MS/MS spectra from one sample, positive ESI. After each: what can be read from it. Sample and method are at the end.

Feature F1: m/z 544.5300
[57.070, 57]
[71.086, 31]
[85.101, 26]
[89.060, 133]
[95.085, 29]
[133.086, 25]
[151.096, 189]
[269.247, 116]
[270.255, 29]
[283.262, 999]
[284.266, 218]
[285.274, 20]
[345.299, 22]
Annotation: No confident match or formula. Retention 6.1 min.

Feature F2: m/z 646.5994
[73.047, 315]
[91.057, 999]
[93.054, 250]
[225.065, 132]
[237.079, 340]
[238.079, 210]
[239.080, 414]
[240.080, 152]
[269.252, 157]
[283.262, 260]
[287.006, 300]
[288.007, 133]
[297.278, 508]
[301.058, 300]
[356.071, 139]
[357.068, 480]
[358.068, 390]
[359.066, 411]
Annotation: No annotation. Retention 6.1 min.

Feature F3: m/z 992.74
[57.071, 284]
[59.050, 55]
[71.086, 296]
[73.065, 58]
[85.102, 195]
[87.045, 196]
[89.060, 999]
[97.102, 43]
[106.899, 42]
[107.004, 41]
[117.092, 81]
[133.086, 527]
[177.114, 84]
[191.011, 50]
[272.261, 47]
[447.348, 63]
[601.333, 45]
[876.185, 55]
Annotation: Not annotated. Retention 6.0 min.

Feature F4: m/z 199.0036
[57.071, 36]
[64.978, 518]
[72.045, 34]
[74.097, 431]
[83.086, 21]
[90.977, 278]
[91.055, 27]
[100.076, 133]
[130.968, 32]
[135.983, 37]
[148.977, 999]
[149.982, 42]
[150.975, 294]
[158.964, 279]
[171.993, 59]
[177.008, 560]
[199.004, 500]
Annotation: Likely inorganic or metal-containing ion. Retention 6.0 min.

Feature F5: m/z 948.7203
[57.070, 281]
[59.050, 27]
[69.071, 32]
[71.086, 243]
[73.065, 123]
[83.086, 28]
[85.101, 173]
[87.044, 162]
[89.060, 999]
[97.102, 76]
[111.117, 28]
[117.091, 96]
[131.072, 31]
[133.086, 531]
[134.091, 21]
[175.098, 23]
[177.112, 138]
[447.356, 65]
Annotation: Not annotated. Retention 6.0 min.

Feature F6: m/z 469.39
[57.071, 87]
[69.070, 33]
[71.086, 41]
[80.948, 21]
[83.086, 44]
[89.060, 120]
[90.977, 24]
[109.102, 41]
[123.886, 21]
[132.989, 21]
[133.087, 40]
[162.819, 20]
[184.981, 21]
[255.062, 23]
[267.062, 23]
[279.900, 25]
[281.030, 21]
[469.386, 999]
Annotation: Unassigned. Retention 6.1 min.

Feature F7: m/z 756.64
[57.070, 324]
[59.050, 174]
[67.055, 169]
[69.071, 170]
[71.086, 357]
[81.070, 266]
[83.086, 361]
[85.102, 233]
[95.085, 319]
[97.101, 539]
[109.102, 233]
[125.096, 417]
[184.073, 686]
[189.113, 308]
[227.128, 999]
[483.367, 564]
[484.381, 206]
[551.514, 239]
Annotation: Not annotated. Retention 6.0 min.

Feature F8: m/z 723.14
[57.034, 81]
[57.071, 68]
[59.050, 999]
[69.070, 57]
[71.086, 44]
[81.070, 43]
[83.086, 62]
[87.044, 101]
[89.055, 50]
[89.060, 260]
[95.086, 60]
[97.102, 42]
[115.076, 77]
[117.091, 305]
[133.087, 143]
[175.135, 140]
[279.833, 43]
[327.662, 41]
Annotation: No annotation. Retention 6.0 min.

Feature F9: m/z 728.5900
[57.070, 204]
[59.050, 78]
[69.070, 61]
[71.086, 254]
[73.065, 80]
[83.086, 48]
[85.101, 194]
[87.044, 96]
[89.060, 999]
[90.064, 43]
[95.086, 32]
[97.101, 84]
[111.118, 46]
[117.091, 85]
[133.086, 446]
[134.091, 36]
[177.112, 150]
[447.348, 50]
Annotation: No annotation. Retention 6.0 min.

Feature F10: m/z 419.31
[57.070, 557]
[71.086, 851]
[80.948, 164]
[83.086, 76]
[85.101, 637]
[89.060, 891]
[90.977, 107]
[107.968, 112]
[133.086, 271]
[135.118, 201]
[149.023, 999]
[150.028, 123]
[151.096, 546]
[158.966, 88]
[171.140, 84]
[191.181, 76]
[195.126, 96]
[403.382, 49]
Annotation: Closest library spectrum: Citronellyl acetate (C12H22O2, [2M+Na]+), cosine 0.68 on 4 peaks; too weak to name it. Retention 6.1 min.

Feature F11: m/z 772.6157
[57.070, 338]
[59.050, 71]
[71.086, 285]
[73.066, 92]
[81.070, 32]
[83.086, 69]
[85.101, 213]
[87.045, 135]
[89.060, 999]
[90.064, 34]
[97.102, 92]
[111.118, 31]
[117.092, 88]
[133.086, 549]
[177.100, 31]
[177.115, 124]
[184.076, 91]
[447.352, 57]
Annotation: Not annotated. Retention 6.0 min.

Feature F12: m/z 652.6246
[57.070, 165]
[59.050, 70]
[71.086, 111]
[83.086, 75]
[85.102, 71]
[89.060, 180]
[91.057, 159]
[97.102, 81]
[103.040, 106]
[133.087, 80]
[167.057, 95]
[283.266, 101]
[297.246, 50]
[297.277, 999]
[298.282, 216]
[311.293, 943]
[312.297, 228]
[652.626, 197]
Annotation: Unknown. Retention 5.9 min.

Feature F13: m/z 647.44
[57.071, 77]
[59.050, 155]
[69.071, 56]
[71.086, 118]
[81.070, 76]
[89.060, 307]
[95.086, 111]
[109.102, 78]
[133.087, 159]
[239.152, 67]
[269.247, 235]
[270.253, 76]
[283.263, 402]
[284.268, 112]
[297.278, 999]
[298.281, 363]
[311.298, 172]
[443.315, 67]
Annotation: Not annotated. Retention 6.0 min.

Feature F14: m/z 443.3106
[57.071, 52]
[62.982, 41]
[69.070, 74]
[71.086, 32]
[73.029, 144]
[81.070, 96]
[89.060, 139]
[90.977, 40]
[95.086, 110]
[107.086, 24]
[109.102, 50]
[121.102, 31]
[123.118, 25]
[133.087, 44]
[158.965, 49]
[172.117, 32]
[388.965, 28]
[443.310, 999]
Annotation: Unassigned. Retention 6.0 min.

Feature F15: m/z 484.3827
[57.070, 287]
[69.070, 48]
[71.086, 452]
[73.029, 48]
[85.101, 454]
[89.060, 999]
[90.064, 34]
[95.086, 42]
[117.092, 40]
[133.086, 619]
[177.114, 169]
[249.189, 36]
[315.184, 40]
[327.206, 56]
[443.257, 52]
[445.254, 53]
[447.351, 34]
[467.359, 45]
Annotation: Unassigned. Retention 6.1 min.

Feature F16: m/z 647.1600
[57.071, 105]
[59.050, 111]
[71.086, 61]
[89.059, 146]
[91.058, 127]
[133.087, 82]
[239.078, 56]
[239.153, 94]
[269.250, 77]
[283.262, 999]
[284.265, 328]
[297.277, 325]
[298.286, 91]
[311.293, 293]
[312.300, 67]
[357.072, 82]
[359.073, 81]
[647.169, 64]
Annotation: No confident match or formula. Retention 6.1 min.

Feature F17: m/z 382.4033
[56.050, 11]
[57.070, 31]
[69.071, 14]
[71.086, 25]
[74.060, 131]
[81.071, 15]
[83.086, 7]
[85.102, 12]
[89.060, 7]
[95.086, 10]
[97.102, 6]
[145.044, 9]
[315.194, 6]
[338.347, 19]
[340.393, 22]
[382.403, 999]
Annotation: Not annotated. Retention 6.1 min.

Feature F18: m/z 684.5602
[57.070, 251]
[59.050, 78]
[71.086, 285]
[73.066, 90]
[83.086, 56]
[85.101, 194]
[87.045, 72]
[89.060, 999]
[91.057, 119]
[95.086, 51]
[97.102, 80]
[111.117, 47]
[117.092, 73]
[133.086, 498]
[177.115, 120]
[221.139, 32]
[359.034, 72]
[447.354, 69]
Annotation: Unassigned. Retention 6.0 min.

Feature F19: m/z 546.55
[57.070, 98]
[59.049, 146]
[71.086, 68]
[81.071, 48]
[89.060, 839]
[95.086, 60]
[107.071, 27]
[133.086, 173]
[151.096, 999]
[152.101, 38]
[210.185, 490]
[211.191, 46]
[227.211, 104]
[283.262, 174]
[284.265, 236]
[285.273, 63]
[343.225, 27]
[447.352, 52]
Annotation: Not annotated. Retention 6.1 min.

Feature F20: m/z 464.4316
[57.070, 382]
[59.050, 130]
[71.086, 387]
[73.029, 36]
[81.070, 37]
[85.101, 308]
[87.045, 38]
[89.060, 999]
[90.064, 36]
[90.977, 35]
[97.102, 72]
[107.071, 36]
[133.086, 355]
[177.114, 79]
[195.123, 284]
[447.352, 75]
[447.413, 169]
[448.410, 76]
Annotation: Unknown. Retention 6.1 min.

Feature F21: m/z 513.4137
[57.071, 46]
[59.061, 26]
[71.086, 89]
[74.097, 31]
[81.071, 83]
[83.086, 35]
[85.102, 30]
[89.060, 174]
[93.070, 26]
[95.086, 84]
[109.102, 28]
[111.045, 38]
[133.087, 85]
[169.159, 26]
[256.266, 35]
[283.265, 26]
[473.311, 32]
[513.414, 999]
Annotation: No annotation. Retention 6.0 min.

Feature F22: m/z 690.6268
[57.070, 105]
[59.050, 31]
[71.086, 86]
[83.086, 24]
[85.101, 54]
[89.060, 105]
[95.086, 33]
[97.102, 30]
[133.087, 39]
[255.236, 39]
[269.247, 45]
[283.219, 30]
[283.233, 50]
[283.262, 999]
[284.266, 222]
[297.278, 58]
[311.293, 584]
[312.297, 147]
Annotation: Unassigned. Retention 6.0 min.

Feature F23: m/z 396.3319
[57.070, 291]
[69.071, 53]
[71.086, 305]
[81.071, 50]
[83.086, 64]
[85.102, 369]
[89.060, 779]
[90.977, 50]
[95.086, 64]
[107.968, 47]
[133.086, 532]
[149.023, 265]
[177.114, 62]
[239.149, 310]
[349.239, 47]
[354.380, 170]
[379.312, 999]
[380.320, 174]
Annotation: No annotation. Retention 6.0 min.

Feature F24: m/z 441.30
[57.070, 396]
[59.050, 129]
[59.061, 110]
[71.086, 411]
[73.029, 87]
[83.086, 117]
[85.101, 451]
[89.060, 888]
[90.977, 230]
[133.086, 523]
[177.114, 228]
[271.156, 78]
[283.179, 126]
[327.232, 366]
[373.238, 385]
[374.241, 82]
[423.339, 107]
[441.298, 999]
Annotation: Unassigned. Retention 6.1 min.

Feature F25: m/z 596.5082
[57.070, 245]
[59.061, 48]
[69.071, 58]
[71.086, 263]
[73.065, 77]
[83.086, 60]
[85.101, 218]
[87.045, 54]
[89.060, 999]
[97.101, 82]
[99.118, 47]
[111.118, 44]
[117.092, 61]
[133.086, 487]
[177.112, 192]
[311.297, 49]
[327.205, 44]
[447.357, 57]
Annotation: Not annotated. Retention 6.0 min.

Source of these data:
Acquired on: Q Exactive
Preparation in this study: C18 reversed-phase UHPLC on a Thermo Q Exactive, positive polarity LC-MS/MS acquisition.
Sample metadata: run type: pooled QC; method: C18 RP-UHPLC, positive mode, Q Exactive
Data set: ONR HumanStudy
Keywords: Sleep
